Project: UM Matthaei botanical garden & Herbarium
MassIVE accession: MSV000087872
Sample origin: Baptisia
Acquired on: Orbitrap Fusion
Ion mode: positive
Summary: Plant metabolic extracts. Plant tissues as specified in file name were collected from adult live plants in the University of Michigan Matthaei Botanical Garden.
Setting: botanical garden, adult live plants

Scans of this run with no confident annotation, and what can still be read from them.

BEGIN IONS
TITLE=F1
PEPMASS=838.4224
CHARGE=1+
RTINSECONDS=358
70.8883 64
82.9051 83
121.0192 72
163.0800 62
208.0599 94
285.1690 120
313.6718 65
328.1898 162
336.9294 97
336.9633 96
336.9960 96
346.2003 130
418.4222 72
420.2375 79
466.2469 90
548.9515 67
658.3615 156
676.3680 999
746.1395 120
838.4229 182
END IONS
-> Precursor loses C6H10O5 to 676.3680, C6H12O6 to 658.3615.

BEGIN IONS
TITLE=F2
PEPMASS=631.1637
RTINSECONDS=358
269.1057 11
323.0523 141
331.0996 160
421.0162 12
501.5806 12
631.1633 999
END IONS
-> [M+Na]+ of C28H32O15; probably Diosmin, COc1ccc(-c2cc(=O)c3c(O)cc(OC4OC(COC5OC(C)C(O)C(O)C5O)C(O)C(O)C4O)cc3o2)cc1O or a near isomer. Class: Flavonoids. Estimated probability 0.84.
Chance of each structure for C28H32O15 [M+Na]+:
  Diosmin, COc1ccc(-c2cc(=O)c3c(O)cc(OC4OC(COC5OC(C)C(O)C(O)C5O)C(O)C(O)C4O)cc3o2)cc1O 41%
  COc1ccc(-c2oc3cc(OC4OC(CO)C(O)C(O)C4OC4OC(C)C(O)C(O)C4O)cc(O)c3c(=O)c2O)cc1 9%
  4',5,7-trihydroxy-3-methoxyflavone-7-O-rutinoside, COc1c(-c2ccc(O)cc2)oc2cc(OC3OC(COC4OC(C)C(O)C(O)C4O)C(O)C(O)C3O)cc(O)c2c1=O 9%
  COc1ccc(-c2cc(=O)c3c(O)c(OC4OC(COC5OC(C)C(O)C(O)C5O)C(O)C(O)C4O)c(O)cc3o2)cc1 4%
  COc1ccc(-c2cc(=O)c3c(O)cc(OC4OCC(O)(COC5OC(C)C(O)C(O)C5O)C(O)C4O)cc3o2)cc1O 3%
  none of these 34%

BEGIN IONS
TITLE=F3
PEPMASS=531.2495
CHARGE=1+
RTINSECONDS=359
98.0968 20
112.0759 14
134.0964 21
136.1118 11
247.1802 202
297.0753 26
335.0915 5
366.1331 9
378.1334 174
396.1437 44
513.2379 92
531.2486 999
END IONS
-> Precursor loses H2O to 513.2379. Low-mass fragments fit 136.1118 C9H14N+, 134.0964 C9H12N+, 112.0759 C6H10NO+, 98.0968 C6H12N+. Tentative formulas, best first: C31H35N2O6+ (score 0.60, explains 100%).

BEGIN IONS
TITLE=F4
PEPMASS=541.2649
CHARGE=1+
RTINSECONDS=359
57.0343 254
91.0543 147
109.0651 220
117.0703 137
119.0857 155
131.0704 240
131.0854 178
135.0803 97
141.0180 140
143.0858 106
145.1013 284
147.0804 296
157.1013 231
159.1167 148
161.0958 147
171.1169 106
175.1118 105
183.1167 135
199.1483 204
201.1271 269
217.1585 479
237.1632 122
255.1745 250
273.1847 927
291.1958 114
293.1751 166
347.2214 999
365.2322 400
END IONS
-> Precursor loses C6H8O6 to 365.2322, C12H20O10 to 217.1585. Peaks explained: 365.2322 C21H33O5+, 347.2214 C21H31O4+, 273.1847 C18H25O2+, 217.1585 C15H21O+, 147.0804 C10H11O+, 145.1013 C11H13+. Best ion formula, uncertain: C27H41O11+. Estimated probability 0.83.

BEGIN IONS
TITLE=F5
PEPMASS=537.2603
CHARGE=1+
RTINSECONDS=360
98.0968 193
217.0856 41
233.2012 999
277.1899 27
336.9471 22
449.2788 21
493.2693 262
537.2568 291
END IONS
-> Precursor loses CO2 to 493.2693. Low-mass fragments fit 98.0968 C6H12N+.

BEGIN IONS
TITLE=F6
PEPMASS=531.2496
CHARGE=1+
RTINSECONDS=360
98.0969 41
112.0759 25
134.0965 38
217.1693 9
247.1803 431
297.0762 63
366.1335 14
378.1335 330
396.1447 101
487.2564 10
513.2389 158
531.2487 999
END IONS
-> Precursor loses H2O to 513.2389. Low-mass fragments fit 134.0965 C9H12N+, 112.0759 C6H10NO+, 98.0969 C6H12N+. Tentative formulas, best first: C31H35N2O6+ (score 0.57, explains 90%). The first would be C31H34N2O6 as [M+H]+.

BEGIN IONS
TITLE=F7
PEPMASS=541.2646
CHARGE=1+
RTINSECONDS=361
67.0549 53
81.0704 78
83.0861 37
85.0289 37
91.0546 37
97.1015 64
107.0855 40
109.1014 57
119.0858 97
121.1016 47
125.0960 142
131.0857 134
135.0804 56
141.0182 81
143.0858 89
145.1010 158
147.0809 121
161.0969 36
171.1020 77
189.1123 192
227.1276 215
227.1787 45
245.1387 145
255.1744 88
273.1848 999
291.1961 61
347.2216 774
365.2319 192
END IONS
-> Precursor loses C6H8O6 to 365.2319. Best ion formula, uncertain: C27H41O11+. Estimated probability 0.83.

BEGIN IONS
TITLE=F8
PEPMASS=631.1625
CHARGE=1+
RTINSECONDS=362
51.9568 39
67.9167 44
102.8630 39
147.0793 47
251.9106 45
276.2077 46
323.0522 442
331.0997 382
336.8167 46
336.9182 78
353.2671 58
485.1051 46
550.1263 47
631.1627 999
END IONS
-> Precursor loses C6H10O4 to 485.1051. Tentatively Diosmin, COc1ccc(-c2cc(=O)c3c(O)cc(OC4OC(COC5OC(C)C(O)C(O)C5O)C(O)C(O)C4O)cc3o2)cc1O or a related isomer (C28H32O15, [M+Na]+). Class: Flavonoids. A better scan would help confirm this. Estimated probability 0.53.
Chance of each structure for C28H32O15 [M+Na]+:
  Diosmin, COc1ccc(-c2cc(=O)c3c(O)cc(OC4OC(COC5OC(C)C(O)C(O)C5O)C(O)C(O)C4O)cc3o2)cc1O 30%
  COc1ccc(-c2oc3cc(OC4OC(CO)C(O)C(O)C4OC4OC(C)C(O)C(O)C4O)cc(O)c3c(=O)c2O)cc1 7%
  Hispidulin 7-O-neohesperidoside, COc1c(OC2OC(COC3OC(C)C(O)C(O)C3O)C(O)C(O)C2O)cc2oc(-c3ccc(O)cc3)cc(=O)c2c1O 5%
  COc1ccc(-c2cc(=O)c3c(O)cc(OC4OC(COC5CC(O)C(O)C(CO)O5)C(O)C(O)C4O)cc3o2)cc1O 4%
  COc1ccc(-c2cc(=O)c3c(O)cc(OC4OCC(O)(COC5OC(C)C(O)C(O)C5O)C(O)C4O)cc3o2)cc1O 4%
  none of these 50%

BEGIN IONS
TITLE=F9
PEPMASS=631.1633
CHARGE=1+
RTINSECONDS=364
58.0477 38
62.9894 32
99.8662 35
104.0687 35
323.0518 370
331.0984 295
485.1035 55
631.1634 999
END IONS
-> Ion formula C28H32NaO15+; adduct and structure open. A better scan would help confirm this.

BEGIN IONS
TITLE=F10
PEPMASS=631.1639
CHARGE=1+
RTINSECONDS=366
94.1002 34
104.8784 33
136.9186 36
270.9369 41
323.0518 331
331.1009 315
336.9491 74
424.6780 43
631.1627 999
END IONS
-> Fragments: 331.1009 C12H20NaO9+, 323.0518 C16H12NaO6+. Tentatively Diosmin, COc1ccc(-c2cc(=O)c3c(O)cc(OC4OC(COC5OC(C)C(O)C(O)C5O)C(O)C(O)C4O)cc3o2)cc1O or a related isomer (C28H32O15, [M+Na]+). Class: Flavonoids. Estimated probability 0.56.
Chance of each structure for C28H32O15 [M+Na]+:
  Diosmin, COc1ccc(-c2cc(=O)c3c(O)cc(OC4OC(COC5OC(C)C(O)C(O)C5O)C(O)C(O)C4O)cc3o2)cc1O 56%
  COc1ccc(-c2oc3cc(OC4OC(CO)C(O)C(O)C4OC4OC(C)C(O)C(O)C4O)cc(O)c3c(=O)c2O)cc1 7%
  COc1ccc(-c2cc(=O)c3c(O)c(OC4OC(COC5OC(C)C(O)C(O)C5O)C(O)C(O)C4O)c(O)cc3o2)cc1 4%
  COc1ccc(-c2cc(=O)c3c(O)cc(OC4OC(COC5OC(C)C(O)C(O)C5O)C(O)C(O)C4O)c(O)c3o2)cc1 4%
  none of these 29%

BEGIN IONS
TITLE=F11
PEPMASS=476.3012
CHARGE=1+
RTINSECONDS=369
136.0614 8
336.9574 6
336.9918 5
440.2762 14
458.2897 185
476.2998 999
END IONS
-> Precursor loses H2O to 458.2897. Assigned ions: 458.2897 C27H40NO5+, 136.0614 C4H10NO4+. Best ion formula, uncertain: C27H42NO6+. Estimated probability 0.81.

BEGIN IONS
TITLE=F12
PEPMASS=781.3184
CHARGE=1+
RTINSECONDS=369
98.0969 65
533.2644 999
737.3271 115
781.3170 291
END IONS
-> Precursor loses CO2 to 737.3271. Low-mass fragments fit 98.0969 C6H12N+.

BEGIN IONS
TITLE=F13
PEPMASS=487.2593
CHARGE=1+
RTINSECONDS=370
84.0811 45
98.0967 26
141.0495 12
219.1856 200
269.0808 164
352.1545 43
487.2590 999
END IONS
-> Tentative formulas, best first: C30H35N2O4+ (score 0.68, explains 93%). The first would be C30H34N2O4 as [M+H]+. Assuming C30H35N2O4+: peaks explained: 352.1545 C21H22NO4+, 269.0808 C16H13O4+, 219.1856 C14H23N2+, 98.0967 C6H12N+, 84.0811 C5H10N+.

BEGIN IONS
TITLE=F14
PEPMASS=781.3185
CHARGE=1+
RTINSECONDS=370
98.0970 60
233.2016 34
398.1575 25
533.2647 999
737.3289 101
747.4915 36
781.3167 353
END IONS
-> Precursor loses CO2 to 737.3289. Low-mass fragments fit 98.0970 C6H12N+.

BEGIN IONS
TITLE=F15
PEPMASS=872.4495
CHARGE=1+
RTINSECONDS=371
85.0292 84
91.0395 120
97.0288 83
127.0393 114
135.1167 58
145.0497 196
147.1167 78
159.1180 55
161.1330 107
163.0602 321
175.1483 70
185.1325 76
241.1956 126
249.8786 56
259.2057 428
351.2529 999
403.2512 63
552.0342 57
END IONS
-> Low-mass fragments fit 163.0602 C6H11O5+, 161.1330 C12H17+, 147.1167 C11H15+, 145.0497 C6H9O4+, 135.1167 C10H15+, 127.0393 C6H7O3+, 97.0288 C5H5O2+, 91.0395 C3H7O3+.
